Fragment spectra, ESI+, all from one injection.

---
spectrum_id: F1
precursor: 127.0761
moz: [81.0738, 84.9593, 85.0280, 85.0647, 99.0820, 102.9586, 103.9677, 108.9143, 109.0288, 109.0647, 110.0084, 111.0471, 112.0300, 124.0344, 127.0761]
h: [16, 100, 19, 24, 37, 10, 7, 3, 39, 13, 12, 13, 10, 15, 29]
C7H11O2+; most likely C7H10O2 as [M+H]+. No structure assigned. RT 2.1 min.

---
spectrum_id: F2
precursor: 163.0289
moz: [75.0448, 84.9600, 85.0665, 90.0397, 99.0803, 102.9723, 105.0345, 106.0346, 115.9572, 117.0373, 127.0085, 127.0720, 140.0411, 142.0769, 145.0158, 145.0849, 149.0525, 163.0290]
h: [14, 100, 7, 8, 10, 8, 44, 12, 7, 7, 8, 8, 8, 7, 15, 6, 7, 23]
Likely inorganic or metal-containing ion. (p = 0.80). RT 2.3 min.

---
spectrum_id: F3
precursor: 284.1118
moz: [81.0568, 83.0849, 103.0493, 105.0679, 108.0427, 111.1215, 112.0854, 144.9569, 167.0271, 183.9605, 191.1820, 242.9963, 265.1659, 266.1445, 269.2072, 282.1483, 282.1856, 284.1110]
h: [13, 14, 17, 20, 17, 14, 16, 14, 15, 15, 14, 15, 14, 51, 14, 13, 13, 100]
Formula: undetermined. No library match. RT 1.9 min.

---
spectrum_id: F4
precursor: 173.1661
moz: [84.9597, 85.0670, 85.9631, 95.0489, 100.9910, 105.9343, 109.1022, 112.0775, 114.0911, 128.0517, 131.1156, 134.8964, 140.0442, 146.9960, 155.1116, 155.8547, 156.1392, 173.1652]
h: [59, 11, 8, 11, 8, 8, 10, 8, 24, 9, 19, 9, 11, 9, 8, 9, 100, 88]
C9H21N2O+; most likely C9H20N2O as [M+H]+. No structure assigned. (p = 0.83). RT 1.9 min.
Peak formulas, by exact mass: m/z 95.0489 C6H7O+ (C3H14N2 lost) | m/z 109.1022 C8H13+ (CH8N2O lost) | m/z 114.0911 C6H12NO+ (C3H9N lost) | m/z 156.1392 C9H18NO+ (NH3 lost) | m/z 173.1652 precursor

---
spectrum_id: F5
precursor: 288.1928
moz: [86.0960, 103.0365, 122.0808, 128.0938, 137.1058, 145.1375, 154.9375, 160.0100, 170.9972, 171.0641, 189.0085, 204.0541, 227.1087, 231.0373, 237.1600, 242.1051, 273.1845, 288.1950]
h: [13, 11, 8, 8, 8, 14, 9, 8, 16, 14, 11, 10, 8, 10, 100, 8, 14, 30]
Fragments with one fitting formula: 86.0960 C5H12N+. Candidate ion formulas, none certain: C13H26N3O4+ (score 0.17, explains 25%). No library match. RT 0.9 min.

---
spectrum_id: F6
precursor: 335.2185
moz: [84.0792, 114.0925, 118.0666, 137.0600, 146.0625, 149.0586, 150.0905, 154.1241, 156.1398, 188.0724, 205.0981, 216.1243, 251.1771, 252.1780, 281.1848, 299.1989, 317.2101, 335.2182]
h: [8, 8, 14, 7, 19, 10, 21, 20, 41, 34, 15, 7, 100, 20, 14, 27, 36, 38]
Best ion formula, uncertain: C15H31N2O6+. (p = 0.51). RT 2.5 min.
Peak formulas, by exact mass: m/z 114.0925 C6H12NO+ | m/z 118.0666 C8H8N+ | m/z 137.0600 C8H9O2+ (C7H22N2O4 lost) | m/z 154.1241 C9H16NO+ (C6H15NO5 lost) | m/z 156.1398 C9H18NO+ (C6H13NO5 lost) | m/z 216.1243 C10H18NO4+ (C5H13NO2 lost) | m/z 251.1771 C14H23N2O2+ (CH8O4 lost) | m/z 299.1989 C15H27N2O4+ (2 H2O lost) | m/z 317.2101 C15H29N2O5+ (H2O lost) | m/z 335.2182 precursor

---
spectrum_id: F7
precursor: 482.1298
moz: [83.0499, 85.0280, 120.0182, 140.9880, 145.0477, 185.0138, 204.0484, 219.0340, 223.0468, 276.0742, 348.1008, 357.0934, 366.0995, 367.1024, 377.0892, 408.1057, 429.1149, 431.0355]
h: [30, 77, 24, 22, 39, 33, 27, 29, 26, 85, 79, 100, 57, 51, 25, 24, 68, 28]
Fragments with one fitting formula: 85.0280 C4H5O2+, 83.0499 C5H7O+. Formula: undetermined. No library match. RT 1.4 min.

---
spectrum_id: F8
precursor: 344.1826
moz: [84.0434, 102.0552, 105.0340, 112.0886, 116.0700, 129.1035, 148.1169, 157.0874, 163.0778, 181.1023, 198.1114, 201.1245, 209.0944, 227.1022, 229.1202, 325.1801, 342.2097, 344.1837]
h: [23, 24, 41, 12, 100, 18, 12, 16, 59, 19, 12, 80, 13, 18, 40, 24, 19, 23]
Fragments with one fitting formula: 157.0874 C8H13O3+, 129.1035 C6H13N2O+, 102.0552 C4H8NO2+. Formula: undetermined. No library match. RT 2.5 min.

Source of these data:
Organism or sample type: Homo sapiens
Mass spectrometer: maXis
Preparation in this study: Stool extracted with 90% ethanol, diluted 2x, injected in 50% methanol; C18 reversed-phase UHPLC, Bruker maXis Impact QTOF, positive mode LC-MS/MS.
Sample metadata: extract: 90% ethanol; clinical group: rotavirus vaccine non-responder; treatment: antibiotic use: Never; material: stool; cesarean delivery: No
Project: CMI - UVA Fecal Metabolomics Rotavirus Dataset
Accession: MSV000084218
